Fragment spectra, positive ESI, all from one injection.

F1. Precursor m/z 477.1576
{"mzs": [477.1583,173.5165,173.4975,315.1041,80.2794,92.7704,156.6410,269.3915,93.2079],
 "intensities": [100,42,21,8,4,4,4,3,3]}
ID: Ion formula C18H30NaO13+; adduct and structure open. Another ion of the same compound would help confirm this. Elutes at 3.1 min.

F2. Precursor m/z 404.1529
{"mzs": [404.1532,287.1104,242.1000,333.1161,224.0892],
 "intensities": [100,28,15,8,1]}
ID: C15H27NNaO10+; most likely C15H27NO10 as [M+Na]+. No structure assigned. Elutes at 3.6 min.

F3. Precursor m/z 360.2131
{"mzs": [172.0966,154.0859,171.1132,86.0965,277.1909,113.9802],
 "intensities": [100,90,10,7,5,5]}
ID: Tentative composition C16H30N3O6+. Confidence 0.67. Elutes at 3.7 min.
Peak formulas, by exact mass: 86.0965 C5H12N+ | 154.0859 C8H12NO2+ | 171.1132 C8H15N2O2+ (loss of C8H15NO4) | 172.0966 C8H14NO3+ (loss of C8H16N2O3)

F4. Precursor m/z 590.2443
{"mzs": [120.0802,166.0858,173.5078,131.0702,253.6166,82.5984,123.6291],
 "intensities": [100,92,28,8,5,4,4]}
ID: Ion formula C26H40NO14+; adduct and structure open. Likely class: Carboxylic acids and derivatives. Confidence 0.99. Elutes at 3.7 min.
Peak formulas, by exact mass: 120.0802 C8H10N+ | 131.0702 C6H11O3+ | 166.0858 C9H12NO2+

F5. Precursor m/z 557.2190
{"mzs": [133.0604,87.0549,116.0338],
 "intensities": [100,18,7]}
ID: Candidate ion formulas, none certain: C21H37N2O15+ (score 0.84, explains 83%). The first would be C21H36N2O15 as [M+H]+. Assuming C21H37N2O15+: fragments: 133.0604 C4H9N2O3+, 116.0338 C4H6NO3+, 87.0549 C3H7N2O+. Elutes at 3.8 min.

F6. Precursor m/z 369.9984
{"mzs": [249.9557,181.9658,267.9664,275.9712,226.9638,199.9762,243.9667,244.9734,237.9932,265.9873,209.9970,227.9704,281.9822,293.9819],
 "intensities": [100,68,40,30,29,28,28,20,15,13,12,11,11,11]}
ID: Reads as inorganic or metal-containing ion. Confidence 0.80. Elutes at 3.8 min.

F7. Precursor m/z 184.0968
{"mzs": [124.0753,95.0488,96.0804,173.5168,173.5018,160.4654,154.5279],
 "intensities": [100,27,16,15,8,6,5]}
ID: Ion formula C9H14NO3+; adduct and structure open. Possibly formed in the source. Confidence 1.00. Elutes at 3.9 min.
Peak formulas, by exact mass: 95.0488 C6H7O+ (loss of C3H7NO2) | 96.0804 C6H10N+ (loss of C3H4O3) | 124.0753 C7H10NO+ (loss of C2H4O2)

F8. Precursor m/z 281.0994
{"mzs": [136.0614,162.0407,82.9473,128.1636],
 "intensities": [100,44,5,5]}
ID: C10H13N6O4+; most likely C10H12N6O4 as [M+H]+. No structure assigned. Confidence 0.89. Elutes at 4.6 min.
Peak formulas, by exact mass: 136.0614 C5H6N5+ (loss of C5H7NO4) | 162.0407 C6H4N5O+ (loss of C4H9NO3)

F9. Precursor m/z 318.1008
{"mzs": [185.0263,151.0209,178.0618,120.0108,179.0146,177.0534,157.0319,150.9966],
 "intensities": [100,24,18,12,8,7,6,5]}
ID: Candidate ion formulas, none certain: C13H20NO6S+ (score 0.40, explains 69%). Elutes at 5.3 min.

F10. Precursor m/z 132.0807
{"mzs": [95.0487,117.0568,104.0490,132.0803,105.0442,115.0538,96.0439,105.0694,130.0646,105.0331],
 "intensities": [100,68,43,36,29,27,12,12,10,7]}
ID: Ion formula C9H10N+; adduct and structure open. Possibly formed in the source. Confidence 1.00. Elutes at 5.7 min.
Peak formulas, by exact mass: 104.0490 C7H6N+ (loss of C2H4) | 105.0694 C8H9+ (loss of HCN) | 115.0538 C9H7+ (loss of NH3) | 117.0568 C8H7N+• | 132.0803 C9H10N+ precursor

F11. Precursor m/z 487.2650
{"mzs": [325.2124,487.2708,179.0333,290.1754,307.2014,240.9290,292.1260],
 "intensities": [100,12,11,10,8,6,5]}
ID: Tentative composition C23H39N2O9+. Elutes at 6.0 min.

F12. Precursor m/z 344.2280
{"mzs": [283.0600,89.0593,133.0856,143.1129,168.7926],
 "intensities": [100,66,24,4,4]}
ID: Ion formula C14H34NO8+; adduct and structure open. Some main peaks are unassigned, so the spectrum may be mixed. Elutes at 6.7 min.

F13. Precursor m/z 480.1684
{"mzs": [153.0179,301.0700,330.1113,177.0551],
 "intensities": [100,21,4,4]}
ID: Tentative composition C23H30NO8S+. This scan alone may not settle the call. Confidence 0.78. Elutes at 7.6 min.
Peak formulas, by exact mass: 153.0179 C7H5O4+ | 177.0551 C10H9O3+ | 301.0700 C16H13O6+ (loss of C7H17NO2S) | 330.1113 C21H16NO3+ (loss of C2H14O5S)

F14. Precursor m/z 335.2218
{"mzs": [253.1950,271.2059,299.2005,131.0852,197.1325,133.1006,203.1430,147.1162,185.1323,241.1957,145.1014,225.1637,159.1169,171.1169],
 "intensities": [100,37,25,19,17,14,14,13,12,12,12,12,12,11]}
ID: C20H31O4+; most likely C20H30O4 as [M+H]+. No structure assigned. Confidence 0.86. Elutes at 7.9 min.
Peak formulas, by exact mass: 131.0852 C10H11+ | 133.1006 C10H13+ | 145.1014 C11H13+ (loss of C9H18O4) | 147.1162 C11H15+ (loss of C9H16O4) | 159.1169 C12H15+ (loss of C8H16O4) | 171.1169 C13H15+ (loss of C7H16O4) | 185.1323 C14H17+ (loss of C6H14O4) | 203.1430 C14H19O+ (loss of C6H12O3) | 225.1637 C17H21+ (loss of C3H10O4) | 253.1950 C19H25+ (loss of CH6O4) | 271.2059 C19H27O+ (loss of CH2O2 + H2O) | 299.2005 C20H27O2+ (loss of 2 H2O)

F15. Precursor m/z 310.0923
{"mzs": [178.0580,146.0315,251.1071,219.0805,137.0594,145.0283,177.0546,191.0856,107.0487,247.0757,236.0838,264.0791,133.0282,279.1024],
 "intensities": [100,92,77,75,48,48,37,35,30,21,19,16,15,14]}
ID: By mass alone: 137.0594 C8H9O2+, 107.0487 C7H7O+. Elutes at 8.3 min.

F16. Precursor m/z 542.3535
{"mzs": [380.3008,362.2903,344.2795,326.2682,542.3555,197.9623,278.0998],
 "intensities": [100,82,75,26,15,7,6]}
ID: C25H52NO11+; most likely C25H51NO11 as [M+H]+. No structure assigned. Elutes at 8.3 min.

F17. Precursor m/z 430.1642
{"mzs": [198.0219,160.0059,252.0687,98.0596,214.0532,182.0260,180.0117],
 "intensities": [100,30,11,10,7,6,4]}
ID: Candidate ion formulas, none certain: C18H28N3O7S+ (score 0.63, explains 90%). The first would be C18H27N3O7S as [M+H]+. Assuming C18H28N3O7S+: peaks explained: 252.0687 C12H14NO3S+, 214.0532 C9H12NO3S+, 198.0219 C8H8NO3S+, 182.0260 C8H8NO2S+, 180.0117 C8H6NO2S+, 160.0059 C5H6NO3S+, 98.0596 C5H8NO+. Elutes at 8.5 min.

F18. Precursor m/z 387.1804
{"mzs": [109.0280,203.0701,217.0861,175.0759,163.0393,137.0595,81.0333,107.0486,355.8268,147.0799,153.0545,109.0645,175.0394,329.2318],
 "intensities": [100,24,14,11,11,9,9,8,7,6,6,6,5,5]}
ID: C22H27O6+; most likely C22H26O6 as [M+H]+. No structure assigned. Confidence 0.70. Elutes at 8.5 min.
Peak formulas, by exact mass: 81.0333 C5H5O+ | 107.0486 C7H7O+ | 109.0280 C6H5O2+ | 109.0645 C7H9O+ | 137.0595 C8H9O2+ | 147.0799 C10H11O+ | 153.0545 C8H9O3+ | 163.0393 C9H7O3+ | 175.0394 C10H7O3+ | 203.0701 C12H11O3+ (loss of C10H16O3) | 217.0861 C13H13O3+ (loss of C9H14O3)

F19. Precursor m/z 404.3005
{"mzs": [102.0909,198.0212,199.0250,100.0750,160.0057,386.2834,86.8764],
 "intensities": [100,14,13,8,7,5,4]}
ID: By mass alone: 102.0909 C5H12NO+, 100.0750 C5H10NO+. Candidate ion formulas, none certain: C21H42NO6+ (score 0.44, explains 47%). Elutes at 8.6 min.

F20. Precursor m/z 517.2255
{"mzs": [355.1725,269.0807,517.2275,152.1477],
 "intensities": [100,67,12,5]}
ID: C22H38NaO12+; most likely C22H38O12 as [M+Na]+. No structure assigned. This scan alone may not settle the call. Confidence 0.81. Elutes at 8.7 min.
Peak formulas, by exact mass: 269.0807 C16H13O4+ | 355.1725 C16H28NaO7+ (loss of C6H10O5) | 517.2275 C22H38NaO12+ precursor

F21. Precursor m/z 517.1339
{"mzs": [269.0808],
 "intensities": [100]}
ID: Ion formula C25H25O12+; adduct and structure open. This scan alone may not settle the call. Confidence 0.96. Elutes at 8.8 min.
Chance of each structure for C25H24O12 [M+H]+: 6'-Malonyl Ononin, COc1ccc(-c2coc3cc(OC4OC(COC(=O)CC(=O)O)C(O)C(O)C4O)ccc3c2=O)cc1: 11% | Cc1ccc(-c2coc3cc(OC4OC(COC(=O)CC(=O)O)C(O)C(O)C4O)cc(O)c3c2=O)cc1: 10% | 4-Malonyl ononin (NMR), COc1ccc(-c2coc3cc(OC4OC(CO)C(OC(=O)CC(=O)O)C(O)C4O)ccc3c2=O)cc1: 4% | other: 75%
Peak formulas, by exact mass: 269.0808 C16H13O4+

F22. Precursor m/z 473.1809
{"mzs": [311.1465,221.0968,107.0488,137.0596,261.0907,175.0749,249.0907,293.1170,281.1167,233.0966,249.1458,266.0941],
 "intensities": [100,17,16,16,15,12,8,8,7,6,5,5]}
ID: Tentative composition C25H29O9+. This scan alone may not settle the call. Elutes at 9.0 min.

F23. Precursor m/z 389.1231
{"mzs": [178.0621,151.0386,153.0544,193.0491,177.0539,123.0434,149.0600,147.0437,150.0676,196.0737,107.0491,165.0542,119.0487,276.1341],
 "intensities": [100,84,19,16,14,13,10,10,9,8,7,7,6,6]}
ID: C20H21O8+; most likely C20H20O8 as [M+H]+. No structure assigned. Confidence 0.84. Elutes at 9.2 min.
Chance of each structure for C20H20O8 [M+H]+: COc1cc(C2Oc3cc(C=CC=O)cc(OC)c3OC2CO)cc(O)c1O: 16% | other: 84%
Peak formulas, by exact mass: 107.0491 C7H7O+ | 119.0487 C8H7O+ | 123.0434 C7H7O2+ | 147.0437 C9H7O2+ | 149.0600 C9H9O2+ | 151.0386 C8H7O3+ | 153.0544 C8H9O3+ | 165.0542 C9H9O3+ | 177.0539 C10H9O3+ | 178.0621 C10H10O3+• | 193.0491 C10H9O4+ (loss of C10H12O4)

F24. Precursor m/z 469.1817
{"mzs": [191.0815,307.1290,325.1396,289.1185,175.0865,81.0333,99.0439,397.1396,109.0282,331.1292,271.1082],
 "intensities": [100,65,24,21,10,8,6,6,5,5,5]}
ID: Tentative composition C21H29N2O10+. Confidence 0.85. Elutes at 9.2 min.
Peak formulas, by exact mass: 81.0333 C5H5O+ | 99.0439 C5H7O2+ | 109.0282 C6H5O2+ | 175.0865 C10H11N2O+ | 191.0815 C10H11N2O2+ | 289.1185 C15H17N2O4+ (loss of C6H12O6) | 307.1290 C15H19N2O5+ (loss of C6H10O5)

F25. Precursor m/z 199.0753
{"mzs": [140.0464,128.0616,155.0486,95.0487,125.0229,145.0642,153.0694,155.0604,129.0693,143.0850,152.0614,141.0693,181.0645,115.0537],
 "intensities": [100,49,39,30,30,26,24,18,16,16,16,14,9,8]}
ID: Tentative composition C13H11O2+. The call may need more than this one scan. Confidence 0.84. Elutes at 9.2 min.
Peak formulas, by exact mass: 95.0487 C6H7O+ (loss of C7H4O) | 115.0537 C9H7+ (loss of C4H4O2) | 128.0616 C10H8+• | 129.0693 C10H9+ (loss of C3H2O2) | 141.0693 C11H9+ (loss of C2H2O2) | 143.0850 C11H11+ (loss of C2O2) | 145.0642 C10H9O+ (loss of C3H2O) | 152.0614 C12H8+• | 153.0694 C12H9+ (loss of CH2O2) | 155.0486 C11H7O+ (loss of C2H4O) | 181.0645 C13H9O+ (loss of H2O)

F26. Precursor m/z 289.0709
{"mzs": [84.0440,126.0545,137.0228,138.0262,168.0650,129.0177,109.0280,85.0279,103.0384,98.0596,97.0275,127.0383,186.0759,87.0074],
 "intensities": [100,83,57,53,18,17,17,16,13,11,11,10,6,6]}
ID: Ion formula C15H13O6+; adduct and structure open. This scan alone may not settle the call. Some main peaks are unassigned, so the spectrum may be mixed. Elutes at 9.2 min.

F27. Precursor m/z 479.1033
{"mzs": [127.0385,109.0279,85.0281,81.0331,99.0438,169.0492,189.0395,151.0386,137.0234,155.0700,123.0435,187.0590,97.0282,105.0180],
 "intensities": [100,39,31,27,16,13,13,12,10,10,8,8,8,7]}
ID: C18H23O15+; most likely C18H22O15 as [M+H]+. No structure assigned. Confidence 0.73. Elutes at 9.2 min.
Peak formulas, by exact mass: 81.0331 C5H5O+ | 85.0281 C4H5O2+ | 97.0282 C5H5O2+ | 99.0438 C5H7O2+ | 105.0180 C3H5O4+ | 109.0279 C6H5O2+ | 123.0435 C7H7O2+ | 127.0385 C6H7O3+ | 137.0234 C7H5O3+ | 151.0386 C8H7O3+ | 155.0700 C8H11O3+ | 169.0492 C8H9O4+ | 187.0590 C8H11O5+ | 189.0395 C7H9O6+

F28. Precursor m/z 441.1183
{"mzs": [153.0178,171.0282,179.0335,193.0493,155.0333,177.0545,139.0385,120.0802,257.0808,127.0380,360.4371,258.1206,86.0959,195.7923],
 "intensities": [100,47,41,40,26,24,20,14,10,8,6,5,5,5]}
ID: By mass alone: 171.0282 C7H7O5+, 155.0333 C7H7O4+, 139.0385 C7H7O3+, 120.0802 C8H10N+. Elutes at 9.3 min.

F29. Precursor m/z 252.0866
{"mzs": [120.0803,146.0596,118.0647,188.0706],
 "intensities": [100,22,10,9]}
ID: [M+H]+ of C12H13NO5; best candidate, uncertain: n-carboxyacetyl-d-phenylalanine, O=C(O)CC(=O)NC(Cc1ccccc1)C(=O)O. Confidence 0.52. Elutes at 9.3 min.
Chance of each structure for C12H13NO5 [M+H]+: n-carboxyacetyl-d-phenylalanine, O=C(O)CC(=O)NC(Cc1ccccc1)C(=O)O: 52% | other: 48%
Peak formulas, by exact mass: 118.0647 C8H8N+ (loss of C4H6O5) | 120.0803 C8H10N+ (loss of C4H4O5) | 146.0596 C9H8NO+ (loss of C3H6O4) | 188.0706 C11H10NO2+ (loss of CH2O2 + H2O)

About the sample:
Organism: Sorghum bicolor
MS platform: Orbitrap Fusion
Material: root
Strain: accession PI29
Method: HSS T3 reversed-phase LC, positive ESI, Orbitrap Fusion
Dataset: Sorghum Root Metabolomics
